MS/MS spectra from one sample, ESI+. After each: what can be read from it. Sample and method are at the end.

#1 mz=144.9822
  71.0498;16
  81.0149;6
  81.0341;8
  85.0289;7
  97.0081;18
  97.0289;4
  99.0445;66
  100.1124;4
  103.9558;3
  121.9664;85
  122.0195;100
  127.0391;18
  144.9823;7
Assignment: Reads as inorganic or metal-containing ion. A better scan would help confirm this. tR 9.5 min.

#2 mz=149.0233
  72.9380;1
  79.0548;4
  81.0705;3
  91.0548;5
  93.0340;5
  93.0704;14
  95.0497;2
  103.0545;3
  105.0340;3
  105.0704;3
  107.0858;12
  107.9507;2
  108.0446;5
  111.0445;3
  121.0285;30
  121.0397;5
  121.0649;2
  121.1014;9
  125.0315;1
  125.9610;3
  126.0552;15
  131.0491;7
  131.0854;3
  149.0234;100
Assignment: The ion is C8H5O3+. tR 9.6 min.

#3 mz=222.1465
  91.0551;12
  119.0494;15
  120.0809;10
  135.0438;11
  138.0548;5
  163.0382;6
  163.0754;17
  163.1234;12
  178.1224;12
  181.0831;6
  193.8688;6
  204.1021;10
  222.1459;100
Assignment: Tentative composition C11H21NNaO2+. Another ion of the same compound would help confirm this. tR 9.6 min.

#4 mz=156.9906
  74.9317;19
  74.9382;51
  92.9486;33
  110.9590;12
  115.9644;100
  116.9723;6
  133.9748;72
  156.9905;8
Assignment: Reads as inorganic or metal-containing ion. tR 9.8 min.

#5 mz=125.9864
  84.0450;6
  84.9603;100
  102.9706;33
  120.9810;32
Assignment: Likely calcium adduct ion: CaC3H4NO2+. tR 9.8 min.

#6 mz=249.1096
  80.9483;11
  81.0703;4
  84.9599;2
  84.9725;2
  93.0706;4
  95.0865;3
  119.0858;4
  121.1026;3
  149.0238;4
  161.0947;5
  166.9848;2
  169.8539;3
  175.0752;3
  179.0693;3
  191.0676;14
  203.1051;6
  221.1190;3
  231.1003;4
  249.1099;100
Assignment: C12H18NaO4+; most likely C12H18O4 as [M+Na]+. No structure assigned. tR 9.6 min.
Annotated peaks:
- 81.0703 C6H9+
- 93.0706 C7H9+
- 95.0865 C7H11+
- 119.0858 C9H11+
- 161.0947 C9H14NaO+ (C3H4O3 lost)
- 175.0752 C11H11O2+ (CH7NaO2 lost)
- 191.0676 C9H12NaO3+ (C3H6O lost)
- 203.1051 C11H16NaO2+ (CH2O2 lost)
- 231.1003 C12H16NaO3+ (H2O lost)
- 249.1099 C12H18NaO4+ (precursor)

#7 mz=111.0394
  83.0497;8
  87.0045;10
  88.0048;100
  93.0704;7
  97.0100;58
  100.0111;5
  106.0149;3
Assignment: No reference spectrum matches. No formula scored well. tR 9.7 min.

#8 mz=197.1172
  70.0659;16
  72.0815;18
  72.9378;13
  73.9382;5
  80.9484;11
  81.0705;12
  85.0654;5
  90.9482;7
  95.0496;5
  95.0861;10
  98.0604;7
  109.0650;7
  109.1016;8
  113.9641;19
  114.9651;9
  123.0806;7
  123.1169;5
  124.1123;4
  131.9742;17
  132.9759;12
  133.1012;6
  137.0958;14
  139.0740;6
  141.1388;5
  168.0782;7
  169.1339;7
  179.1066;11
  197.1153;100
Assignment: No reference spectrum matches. No formula scored well. Precursor loses H2O to 179.1066, C2H4O2 to 137.0958, CH2O2 + H2O to 133.1012, C2H2O3 to 123.1169. Small ions: 133.1012 C10H13+, 124.1123 C8H14N+, 123.1169 C9H15+, 123.0806 C8H11O+, 109.1016 C8H13+, 109.0650 C7H9O+, 95.0861 C7H11+, 95.0496 C6H7O+, 85.0654 C5H9O+, 81.0705 C6H9+. tR 9.5 min.

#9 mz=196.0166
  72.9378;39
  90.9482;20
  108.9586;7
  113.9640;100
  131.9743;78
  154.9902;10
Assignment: Reads as inorganic or metal-containing ion. tR 9.6 min.

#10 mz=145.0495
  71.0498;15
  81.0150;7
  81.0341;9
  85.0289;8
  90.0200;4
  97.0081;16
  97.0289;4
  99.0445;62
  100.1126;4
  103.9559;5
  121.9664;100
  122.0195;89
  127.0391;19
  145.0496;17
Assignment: The ion is C6H9O4+. Much of the strong signal is not assigned to this ion. tR 9.6 min.

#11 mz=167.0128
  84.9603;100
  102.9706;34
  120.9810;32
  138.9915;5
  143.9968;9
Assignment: Reads as inorganic or metal-containing ion. tR 9.8 min.

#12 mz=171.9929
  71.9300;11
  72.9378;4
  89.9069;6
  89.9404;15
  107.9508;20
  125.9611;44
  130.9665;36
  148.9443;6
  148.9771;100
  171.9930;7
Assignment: Reads as inorganic or metal-containing ion. tR 9.7 min.

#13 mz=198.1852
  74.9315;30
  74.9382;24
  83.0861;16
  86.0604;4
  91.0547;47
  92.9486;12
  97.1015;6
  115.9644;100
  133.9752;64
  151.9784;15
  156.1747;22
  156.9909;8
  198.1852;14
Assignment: The ion is C12H24NO+. A better scan would help confirm this. Much of the strong signal is not assigned to this ion. tR 9.8 min.

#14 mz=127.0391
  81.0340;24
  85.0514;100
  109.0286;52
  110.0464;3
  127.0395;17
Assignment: The ion is C6H7O3+. tR 9.6 min.

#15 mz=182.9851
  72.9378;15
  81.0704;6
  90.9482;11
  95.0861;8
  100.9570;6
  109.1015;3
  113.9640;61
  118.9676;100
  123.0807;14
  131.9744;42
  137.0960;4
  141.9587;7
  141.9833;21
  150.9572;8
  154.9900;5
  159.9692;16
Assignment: Reads as inorganic or metal-containing ion. tR 9.7 min.

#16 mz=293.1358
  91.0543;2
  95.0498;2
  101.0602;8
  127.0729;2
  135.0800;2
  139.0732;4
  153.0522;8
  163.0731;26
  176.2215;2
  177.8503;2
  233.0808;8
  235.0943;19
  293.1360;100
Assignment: Tentative composition C14H22NaO5+. Another ion of the same compound would help confirm this. tR 9.5 min.
Annotated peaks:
- 91.0543 C7H7+
- 95.0498 C6H7O+
- 101.0602 C5H9O2+
- 127.0729 C5H12NaO2+
- 135.0800 C9H11O+
- 139.0732 C6H12NaO2+
- 153.0522 C6H10NaO3+
- 163.0731 C8H12NaO2+
- 235.0943 C11H16NaO4+ (C3H6O lost)
- 293.1360 C14H22NaO5+ (precursor)

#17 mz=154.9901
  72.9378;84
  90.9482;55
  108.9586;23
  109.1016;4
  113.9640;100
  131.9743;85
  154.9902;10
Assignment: Reads as inorganic or metal-containing ion. tR 9.8 min.

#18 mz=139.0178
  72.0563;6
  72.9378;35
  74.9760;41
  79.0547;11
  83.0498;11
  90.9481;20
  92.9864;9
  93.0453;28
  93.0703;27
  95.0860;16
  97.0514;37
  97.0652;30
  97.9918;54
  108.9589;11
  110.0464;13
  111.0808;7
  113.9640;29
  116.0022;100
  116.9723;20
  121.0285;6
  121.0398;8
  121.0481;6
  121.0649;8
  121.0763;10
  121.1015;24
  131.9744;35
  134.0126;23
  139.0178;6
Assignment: Reads as inorganic or metal-containing ion. A better scan would help confirm this. tR 9.6 min.

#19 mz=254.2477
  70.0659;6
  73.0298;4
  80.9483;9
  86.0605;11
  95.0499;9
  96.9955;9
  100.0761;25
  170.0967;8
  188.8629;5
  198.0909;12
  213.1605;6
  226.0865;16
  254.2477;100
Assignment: C16H32NO+; most likely C16H31NO as [M+H]+. No structure assigned. tR 9.5 min.

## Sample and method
MS platform: Q Exactive
Sample metadata: run type: blank
Project: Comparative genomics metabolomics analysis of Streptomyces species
